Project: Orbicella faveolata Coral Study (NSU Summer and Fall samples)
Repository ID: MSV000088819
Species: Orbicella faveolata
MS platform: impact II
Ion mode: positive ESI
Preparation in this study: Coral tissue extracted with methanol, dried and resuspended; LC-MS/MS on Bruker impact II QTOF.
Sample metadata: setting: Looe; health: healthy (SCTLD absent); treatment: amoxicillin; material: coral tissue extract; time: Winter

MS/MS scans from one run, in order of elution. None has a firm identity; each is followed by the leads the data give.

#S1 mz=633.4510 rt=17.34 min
[79.0542,13] C6H7+,[81.0703,13] C6H9+,[91.0542,17] C7H7+,[93.0701,19] C7H9+,[95.0859,19] C7H11+,[105.0704,18] C8H9+,[107.0861,14] C8H11+,[109.1014,11] C8H13+,[117.0693,10] C9H9+,[119.0854,16] C9H11+,[121.1012,18] C9H13+,[129.0549,13] C6H9O3+,[131.0850,18] C10H11+,[133.1006,14] C10H13+,[145.1013,14] C11H13+,[147.1168,11] C11H15+,[149.1326,9] C11H17+,[155.0708,9] C8H11O3+,[159.1163,12] C12H15+,[161.1318,20] C12H17+,[169.1010,10] C13H13+,[171.1165,14] C13H15+,[173.1317,14] C13H17+,[175.1482,9] C13H19+,[185.1304,10],[187.1479,9] C14H19+,[197.1325,8] C15H17+,[199.1468,8],[201.1634,9] C15H21+,[257.1888,10],[267.2108,9] C20H27+,[285.2202,11] C20H29O+,[331.2263,43] C21H31O3+,[332.2288,10],[359.2577,20] C23H35O3+,[633.4501,100] precursor
ID: Tentative composition C41H61O5+.

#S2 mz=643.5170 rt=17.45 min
[79.0546,6] C6H7+,[81.0702,9] C6H9+,[83.0862,7] C6H11+,[91.0545,6] C7H7+,[93.0703,4] C7H9+,[94.0657,7] C6H8N+,[95.0857,12] C7H11+,[96.0809,4],[97.1014,8] C7H13+,[105.0698,4],[107.0855,3],[109.1013,7] C8H13+,[111.1174,4],[119.0857,6] C9H11+,[121.1011,3],[123.1167,3],[126.0314,5] C2H9NO3P+,[133.1011,6] C10H13+,[147.1170,3],[245.2262,4],[256.2632,6] C16H34NO+,[262.2526,75] C18H32N+,[263.2565,12],[264.2667,5],[280.2634,30] C18H34NO+,[281.2672,4],[334.3095,6] C22H40NO+,[500.4829,35] C34H62NO+,[501.4866,12],[502.4950,3],[518.4921,100] C34H64NO2+,[519.4962,35],[520.5031,8],[625.5068,19] C36H70N2O4P+ loss of H2O,[626.5084,7],[643.5150,22] precursor
ID: Likely formula C36H71N2O5P ([M+H]+, ion C36H72N2O5P+). Confidence 0.70.
Structure candidates for C36H71N2O5P [M+H]+, most likely first: CCCCCCCCCC=CCCC=CC(O)C(COP(=O)(O)CCN)NC(=O)CCCCCCCCCCCCCCC: 0.56; something else: 0.44

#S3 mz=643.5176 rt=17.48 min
[67.0545,3],[69.0701,3],[79.0542,5] C6H7+,[81.0701,8] C6H9+,[83.0857,7] C6H11+,[91.0544,5] C7H7+,[93.0699,5] C7H9+,[94.0653,5] C6H8N+,[95.0855,11] C7H11+,[96.0812,4],[97.1014,7] C7H13+,[105.0694,4],[109.1012,6] C8H13+,[111.1166,3],[119.0850,7] C9H11+,[121.1012,3],[123.1170,3],[126.0318,5] C2H9NO3P+,[133.1004,5] C10H13+,[245.2249,4],[256.2628,5] C16H34NO+,[262.2524,69] C18H32N+,[263.2563,13],[264.2669,4],[280.2631,28] C18H34NO+,[281.2668,5],[334.3102,6] C22H40NO+,[500.4829,31] C34H62NO+,[501.4864,10],[502.4937,3],[518.4919,100] C34H64NO2+,[519.4960,31],[520.5026,8],[625.5052,18] C36H70N2O4P+ loss of H2O,[626.5091,6],[643.5157,21] precursor
ID: Likely formula C36H71N2O5P ([M+H]+, ion C36H72N2O5P+). Confidence 0.70.
Structure candidates for C36H71N2O5P [M+H]+, most likely first: CCCCCCCCCC=CCCC=CC(O)C(COP(=O)(O)CCN)NC(=O)CCCCCCCCCCCCCCC: 0.56; something else: 0.44

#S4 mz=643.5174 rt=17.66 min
[67.0546,3],[69.0705,3],[79.0546,5] C6H7+,[81.0703,7] C6H9+,[83.0858,6] C6H11+,[91.0545,5] C7H7+,[93.0705,4] C7H9+,[94.0656,4],[95.0857,9] C7H11+,[96.0813,5] C6H10N+,[97.1014,7] C7H13+,[105.0700,4],[109.1015,5] C8H13+,[111.1170,3],[119.0855,6] C9H11+,[123.1166,2],[126.0312,4] C2H9NO3P+,[133.1009,6] C10H13+,[147.1166,3],[245.2261,3],[256.2641,5] C16H34NO+,[262.2528,66] C18H32N+,[263.2561,13],[264.2671,3],[280.2634,28] C18H34NO+,[281.2665,5],[334.3093,4] C22H40NO+,[500.4823,32] C34H62NO+,[501.4851,11],[502.4953,3],[518.4924,100] C34H64NO2+,[519.4957,33],[520.5021,7],[625.5052,18] C36H70N2O4P+ loss of H2O,[626.5084,6],[643.5161,21] precursor
ID: Likely formula C36H71N2O5P ([M+H]+, ion C36H72N2O5P+). Confidence 0.70.
Structure candidates for C36H71N2O5P [M+H]+, most likely first: CCCCCCCCCC=CCCC=CC(O)C(COP(=O)(O)CCN)NC(=O)CCCCCCCCCCCCCCC: 0.56; something else: 0.44

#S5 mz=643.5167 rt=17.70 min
[79.0538,6] C6H7+,[81.0699,8] C6H9+,[83.0856,6] C6H11+,[91.0540,5] C7H7+,[93.0695,3],[94.0649,5] C6H8N+,[95.0852,10] C7H11+,[96.0815,5] C6H10N+,[97.0646,3],[97.1012,7] C7H13+,[105.0696,4] C8H9+,[107.0853,2],[109.1010,7] C8H13+,[111.1165,3],[119.0850,6] C9H11+,[121.1012,3],[123.1168,2],[126.0312,5] C2H9NO3P+,[133.1008,6] C10H13+,[147.1158,3],[245.2247,3],[256.2628,5] C16H34NO+,[262.2516,70],[263.2549,11],[264.2657,3],[280.2626,28] C18H34NO+,[281.2652,4],[334.3089,5],[500.4816,32] C34H62NO+,[501.4841,11],[518.4909,100] C34H64NO2+,[519.4949,31],[520.5010,7],[625.5045,17] C36H70N2O4P+ loss of H2O,[626.5071,6],[643.5142,20] precursor
ID: Likely formula C36H71N2O5P ([M+H]+, ion C36H72N2O5P+). Confidence 0.70.
Structure candidates for C36H71N2O5P [M+H]+, most likely first: CCCCCCCCCC=CCCC=CC(O)C(COP(=O)(O)CCN)NC(=O)CCCCCCCCCCCCCCC: 0.56; something else: 0.44

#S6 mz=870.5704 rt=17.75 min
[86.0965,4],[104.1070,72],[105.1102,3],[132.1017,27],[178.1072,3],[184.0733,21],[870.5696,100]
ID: Low-mass fragments fit 104.1070 C5H14NO+, 86.0965 C5H12N+. Possible markers: 104.1070 (choline).

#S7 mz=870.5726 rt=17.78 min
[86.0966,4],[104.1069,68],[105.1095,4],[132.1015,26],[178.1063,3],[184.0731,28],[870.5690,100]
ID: Low-mass fragments fit 104.1069 C5H14NO+, 86.0966 C5H12N+. Possible markers: 104.1069 (choline).

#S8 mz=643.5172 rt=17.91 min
[69.0702,3],[79.0546,5] C6H7+,[81.0703,7] C6H9+,[83.0858,7] C6H11+,[91.0544,5] C7H7+,[93.0702,5] C7H9+,[94.0653,4],[95.0855,12] C7H11+,[96.0821,4],[97.1014,6] C7H13+,[105.0699,3],[107.0860,3],[109.1016,7] C8H13+,[111.1170,3],[119.0855,7] C9H11+,[121.1012,3],[123.1172,3],[126.0319,4],[133.1013,6] C10H13+,[245.2267,4] C18H29+,[256.2636,5] C16H34NO+,[262.2526,70] C18H32N+,[263.2559,13],[264.2644,3],[280.2635,29] C18H34NO+,[281.2678,4],[334.3107,6] C22H40NO+,[500.4833,33] C34H62NO+,[501.4867,10],[502.4922,3],[518.4929,100] C34H64NO2+,[519.4966,36],[520.5028,7],[625.5068,20] C36H70N2O4P+ loss of H2O,[626.5093,6],[643.5169,21] precursor
ID: Likely formula C36H71N2O5P ([M+H]+, ion C36H72N2O5P+). Confidence 0.70.
Structure candidates for C36H71N2O5P [M+H]+, most likely first: CCCCCCCCCC=CCCC=CC(O)C(COP(=O)(O)CCN)NC(=O)CCCCCCCCCCCCCCC: 0.56; something else: 0.44

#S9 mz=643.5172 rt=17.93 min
[69.0703,3],[79.0544,6] C6H7+,[81.0700,7] C6H9+,[83.0857,7] C6H11+,[91.0544,4],[93.0698,4] C7H9+,[94.0654,5] C6H8N+,[95.0858,10] C7H11+,[96.0815,3],[97.0647,2],[97.1011,5] C7H13+,[105.0700,3],[107.0851,3],[109.1011,6] C8H13+,[111.1169,3],[119.0855,6] C9H11+,[123.1165,3],[126.0312,4] C2H9NO3P+,[133.1007,5] C10H13+,[147.1167,3],[245.2261,3],[256.2625,5] C16H34NO+,[262.2521,72] C18H32N+,[263.2555,12],[264.2640,3],[280.2626,28] C18H34NO+,[281.2660,5],[334.3095,5] C22H40NO+,[500.4823,31] C34H62NO+,[501.4853,11],[518.4915,100] C34H64NO2+,[519.4948,34],[520.5010,6],[625.5039,16],[626.5085,7],[643.5152,20] precursor
ID: Likely formula C36H71N2O5P ([M+H]+, ion C36H72N2O5P+). Confidence 0.70.
Structure candidates for C36H71N2O5P [M+H]+, most likely first: CCCCCCCCCC=CCCC=CC(O)C(COP(=O)(O)CCN)NC(=O)CCCCCCCCCCCCCCC: 0.56; something else: 0.44

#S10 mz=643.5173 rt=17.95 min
[67.0544,4] C5H7+,[69.0701,5] C5H9+,[79.0543,8] C6H7+,[81.0698,10] C6H9+,[83.0856,9] C6H11+,[91.0543,7] C7H7+,[93.0700,7] C7H9+,[94.0651,7] C6H8N+,[95.0856,17] C7H11+,[96.0814,5] C6H10N+,[97.1012,10] C7H13+,[105.0698,5] C8H9+,[107.0853,4],[109.1012,8] C8H13+,[111.1166,4] C8H15+,[119.0854,8] C9H11+,[121.1009,5] C9H13+,[123.1164,4],[126.0311,6] C2H9NO3P+,[133.1007,8] C10H13+,[245.2258,5] C18H29+,[256.2627,7] C16H34NO+,[262.2521,95] C18H32N+,[263.2558,18],[264.2657,4],[280.2628,37] C18H34NO+,[281.2665,7],[334.3097,7] C22H40NO+,[500.4816,38] C34H62NO+,[501.4855,13],[518.4913,100] C34H64NO2+,[519.4953,34],[520.5010,6],[625.5051,18] C36H70N2O4P+ loss of H2O,[626.5090,6],[643.5157,21] precursor
ID: Tentative composition C36H72N2O5P+. Confidence 0.73.
Structure candidates for C36H71N2O5P [M+H]+, most likely first: CCCCCCCCCC=CCCC=CC(O)C(COP(=O)(O)CCN)NC(=O)CCCCCCCCCCCCCCC: 0.56; something else: 0.44

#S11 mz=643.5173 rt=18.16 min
[67.0545,2],[69.0702,3],[79.0544,7] C6H7+,[81.0701,10] C6H9+,[83.0856,7] C6H11+,[91.0542,6] C7H7+,[93.0702,5] C7H9+,[94.0655,5] C6H8N+,[95.0853,12] C7H11+,[96.0813,5] C6H10N+,[97.0649,3],[97.1010,8] C7H13+,[105.0697,4],[109.1011,7] C8H13+,[111.1169,4],[119.0858,7] C9H11+,[121.1012,3],[123.1165,3],[126.0312,5] C2H9NO3P+,[133.1010,6] C10H13+,[245.2260,4] C18H29+,[256.2643,5] C16H34NO+,[262.2523,76] C18H32N+,[263.2556,14],[280.2628,31] C18H34NO+,[281.2666,5],[334.3101,6] C22H40NO+,[500.4826,34] C34H62NO+,[501.4860,11],[502.4927,3],[518.4918,100] C34H64NO2+,[519.4953,34],[520.5021,6],[625.5048,19] C36H70N2O4P+ loss of H2O,[626.5084,6],[643.5162,21] precursor
ID: Likely formula C36H71N2O5P ([M+H]+, ion C36H72N2O5P+). Confidence 0.70.
Structure candidates for C36H71N2O5P [M+H]+, most likely first: CCCCCCCCCC=CCCC=CC(O)C(COP(=O)(O)CCN)NC(=O)CCCCCCCCCCCCCCC: 0.56; something else: 0.44

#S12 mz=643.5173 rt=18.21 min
[69.0702,3],[79.0546,5] C6H7+,[81.0703,8] C6H9+,[83.0860,6] C6H11+,[91.0549,4],[93.0701,4],[94.0657,4],[95.0859,10] C7H11+,[96.0812,3],[97.0653,3],[97.1013,6] C7H13+,[105.0698,3],[107.0856,2],[109.1015,6] C8H13+,[111.1172,3],[119.0858,5] C9H11+,[121.1012,4],[123.1171,2],[126.0318,4],[133.1011,5] C10H13+,[245.2263,3],[256.2631,5] C16H34NO+,[262.2528,67] C18H32N+,[263.2561,12],[264.2653,2],[280.2638,27] C18H34NO+,[281.2672,5],[334.3110,5] C22H40NO+,[500.4829,31] C34H62NO+,[501.4857,11],[518.4926,100] C34H64NO2+,[519.4960,33],[520.5015,7],[625.5066,18] C36H70N2O4P+ loss of H2O,[626.5102,7],[643.5167,21] precursor
ID: Likely formula C36H71N2O5P ([M+H]+, ion C36H72N2O5P+). Confidence 0.70.
Structure candidates for C36H71N2O5P [M+H]+, most likely first: CCCCCCCCCC=CCCC=CC(O)C(COP(=O)(O)CCN)NC(=O)CCCCCCCCCCCCCCC: 0.56; something else: 0.44

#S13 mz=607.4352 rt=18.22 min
[79.0548,9] C6H7+,[81.0702,16] C6H9+,[91.0544,14] C7H7+,[93.0703,14] C7H9+,[95.0859,19] C7H11+,[105.0702,13] C8H9+,[107.0860,14] C8H11+,[109.1012,12] C8H13+,[117.0698,8] C9H9+,[119.0858,20] C9H11+,[121.1012,13] C9H13+,[131.0859,12] C10H11+,[133.1014,13] C10H13+,[135.1167,12] C10H15+,[143.0852,7] C11H11+,[145.1016,12] C11H13+,[147.1167,12] C11H15+,[155.0698,6] C8H11O3+,[159.1171,13] C12H15+,[161.1323,14] C12H17+,[163.1478,6] C12H19+,[171.1163,9] C13H15+,[173.1323,14] C13H17+,[175.1478,11] C13H19+,[183.1158,6],[185.1333,6] C14H17+,[187.1473,7] C14H19+,[215.1795,8] C16H23+,[241.1950,9] C18H25+,[257.1898,10] C18H25O+,[259.2059,9] C18H27O+,[331.2278,17] C21H31O3+,[333.2422,40] C21H33O3+,[334.2460,8],[335.2588,7] C21H35O3+,[607.4344,100] precursor
ID: Tentative composition C39H59O5+.

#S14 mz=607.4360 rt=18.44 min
[79.0545,10] C6H7+,[81.0702,12] C6H9+,[91.0543,11] C7H7+,[93.0699,14] C7H9+,[95.0856,15] C7H11+,[105.0696,13] C8H9+,[107.0859,11] C8H11+,[109.1006,7] C8H13+,[117.0699,11] C9H9+,[119.0854,18] C9H11+,[121.1008,13] C9H13+,[129.0549,6] C6H9O3+,[131.0851,13] C10H11+,[133.1008,11] C10H13+,[135.1168,10] C10H15+,[145.1010,15] C11H13+,[147.1169,11] C11H15+,[149.1321,10] C11H17+,[157.1010,6] C12H13+,[159.1165,15] C12H15+,[161.1319,15] C12H17+,[171.1161,9] C13H15+,[173.1320,10] C13H17+,[175.1482,10] C13H19+,[183.1158,6],[187.1471,6],[213.1648,6] C16H21+,[215.1784,9],[239.1776,7],[241.1941,10] C18H25+,[257.1887,17],[259.2058,8] C18H27O+,[331.2265,17] C21H31O3+,[333.2419,34] C21H33O3+,[334.2477,8],[607.4334,100] precursor
ID: Tentative composition C39H59O5+.

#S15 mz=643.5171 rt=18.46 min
[69.0703,3],[79.0544,7] C6H7+,[81.0703,8] C6H9+,[83.0857,7] C6H11+,[91.0544,6] C7H7+,[93.0702,4],[94.0653,4] C6H8N+,[95.0857,11] C7H11+,[96.0812,4],[97.0648,3],[97.1014,7] C7H13+,[105.0700,4],[107.0858,3],[109.1013,5] C8H13+,[111.1173,3],[119.0858,7] C9H11+,[121.1014,2],[123.1171,3],[126.0316,5] C2H9NO3P+,[133.1011,5] C10H13+,[245.2265,4],[256.2640,5] C16H34NO+,[262.2530,72] C18H32N+,[263.2563,12],[264.2654,3],[280.2639,27] C18H34NO+,[281.2679,5],[334.3112,5] C22H40NO+,[500.4833,32] C34H62NO+,[501.4867,10],[518.4931,100] C34H64NO2+,[519.4965,33],[520.5024,6],[625.5057,19] C36H70N2O4P+ loss of H2O,[626.5107,6],[643.5172,20] precursor
ID: Likely formula C36H71N2O5P ([M+H]+, ion C36H72N2O5P+). Confidence 0.70.
Structure candidates for C36H71N2O5P [M+H]+, most likely first: CCCCCCCCCC=CCCC=CC(O)C(COP(=O)(O)CCN)NC(=O)CCCCCCCCCCCCCCC: 0.56; something else: 0.44

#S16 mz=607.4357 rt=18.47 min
[79.0548,9] C6H7+,[81.0705,13] C6H9+,[91.0545,15] C7H7+,[93.0698,17] C7H9+,[95.0859,22] C7H11+,[105.0705,15] C8H9+,[107.0858,14] C8H11+,[109.1012,12] C8H13+,[117.0702,9] C9H9+,[119.0861,16] C9H11+,[121.1011,13] C9H13+,[131.0862,14] C10H11+,[133.1009,16] C10H13+,[135.1172,9] C10H15+,[145.1008,14] C11H13+,[147.1169,13] C11H15+,[149.1316,9] C11H17+,[157.1019,9] C12H13+,[159.1168,14] C12H15+,[161.1324,14] C12H17+,[171.1164,8] C13H15+,[173.1328,13] C13H17+,[175.1485,12] C13H19+,[184.0730,8],[185.1320,9] C14H17+,[199.1489,8] C15H19+,[213.1631,8] C16H21+,[215.1787,9] C16H23+,[239.1801,10] C18H23+,[241.1944,9] C18H25+,[257.1911,14] C18H25O+,[259.2056,12] C18H27O+,[331.2270,17] C21H31O3+,[333.2413,40] C21H33O3+,[334.2468,8],[607.4351,100] precursor
ID: Tentative composition C39H59O5+.
